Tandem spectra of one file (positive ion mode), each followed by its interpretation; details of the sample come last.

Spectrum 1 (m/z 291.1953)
main peaks: [81.0700 [C6H9+], 107.0856 [C8H11+], 147.1169 [C11H15+], 275.2009]
other peaks: [79.0544 [C6H7+], 95.0855 [C7H11+], 105.0697 [C8H9+], 109.0647 [C7H9O+], 121.1010 [C9H13+], 133.1011 [C10H13+]]
Assignment: Ion formula C18H27O3+; adduct and structure open. Confidence 1.00. Elutes at 3.6 min.

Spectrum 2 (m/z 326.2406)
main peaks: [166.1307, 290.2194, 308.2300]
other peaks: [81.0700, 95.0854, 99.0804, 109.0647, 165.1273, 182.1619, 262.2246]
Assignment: Tentative composition C19H33O4+. What was isolated is the M+1 isotope of that ion. Elutes at 4.9 min.

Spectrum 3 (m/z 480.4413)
main peaks: [208.2058 [C14H26N+]]
other peaks: [82.0653 [C5H8N+], 196.2059 [C13H26N+], 226.2164 [C14H28NO+], 462.4292 [C30H56NO2+ loss of H2O]]
Assignment: Tentatively the lipid Cer 30:2;O2 (C30H57NO3, [M+H]+). Confidence 0.65. Elutes at 9.1 min.

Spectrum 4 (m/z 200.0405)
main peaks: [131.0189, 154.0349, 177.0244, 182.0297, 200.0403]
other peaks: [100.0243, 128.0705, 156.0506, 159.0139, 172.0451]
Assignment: Losses from the precursor: H2O to 182.0297, CO to 172.0451, CO2 to 156.0506, CH2O2 to 154.0349. Formula: undetermined. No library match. Elutes at 0.4 min.

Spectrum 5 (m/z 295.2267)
main peaks: [90.9765, 165.0182, 277.2158 [C18H29O2+ loss of H2O], 295.2266 [precursor]]
other peaks: [81.0700 [C6H9+], 93.0699 [C7H9+], 95.0855 [C7H11+], 99.0803 [C6H11O+], 151.1115 [C10H15O+], 158.9637]
Assignment: Ion C18H31O3+, likely [M+H]+ of C18H30O3; structure open. Confidence 0.89. Elutes at 4.8 min.

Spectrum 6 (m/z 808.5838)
main peaks: [86.0965 [C5H12N+], 146.9817 [C2H5NaO4P+], 625.5160, 749.5095 [C41H75NaO8P+ loss of C3H9N], 808.5729 [precursor]]
other peaks: [81.0699 [C6H9+], 95.0854 [C7H11+], 223.8319, 603.5302 [C37H72NaO4+], 684.5748]
Assignment: Ion C44H84NNaO8P+, likely [M+Na]+ of C44H84NO8P; structure open. Likely class: Glycerophospholipids. Confidence 0.71. Elutes at 6.8 min.

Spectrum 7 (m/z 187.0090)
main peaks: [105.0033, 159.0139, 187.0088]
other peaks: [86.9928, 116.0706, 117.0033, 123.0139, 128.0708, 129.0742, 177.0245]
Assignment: Losses from the precursor: CO to 159.0139. Formula: undetermined. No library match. Elutes at 0.4 min.

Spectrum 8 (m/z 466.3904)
main peaks: [184.1331 [C10H18NO2+], 466.3905 [precursor]]
other peaks: [81.0700 [C6H9+], 87.0264, 93.0699 [C7H9+], 95.0856 [C7H11+], 125.0962 [C8H13O+], 283.2079, 416.3517 [C27H46NO2+ loss of CH6O2], 434.3610 [C27H48NO3+ loss of CH4O]]
Assignment: Tentative composition C28H52NO4+. Confidence 0.55. Elutes at 4.5 min.

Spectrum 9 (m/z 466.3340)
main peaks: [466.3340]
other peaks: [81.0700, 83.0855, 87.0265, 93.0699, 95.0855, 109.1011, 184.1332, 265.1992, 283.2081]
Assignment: Fragments with one fitting formula: 109.1011 C8H13+, 95.0855 C7H11+, 93.0699 C7H9+, 83.0855 C6H11+, 81.0700 C6H9+. Ranked ion formulas (unconfirmed): C27H48NO3S+ (96% of fragment height). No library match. Elutes at 4.5 min.

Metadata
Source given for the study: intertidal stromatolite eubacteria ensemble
Instrument: Q Exactive
Preparation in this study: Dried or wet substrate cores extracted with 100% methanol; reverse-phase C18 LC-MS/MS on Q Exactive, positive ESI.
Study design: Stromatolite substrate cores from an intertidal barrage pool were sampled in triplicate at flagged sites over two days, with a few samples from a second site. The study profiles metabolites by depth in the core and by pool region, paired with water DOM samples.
Material: stromatolite substrate core
Extract: methanol (100%)
Setting: Middle of pool
Method: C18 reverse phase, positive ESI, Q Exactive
Core depth: middle
Time: day 2
Data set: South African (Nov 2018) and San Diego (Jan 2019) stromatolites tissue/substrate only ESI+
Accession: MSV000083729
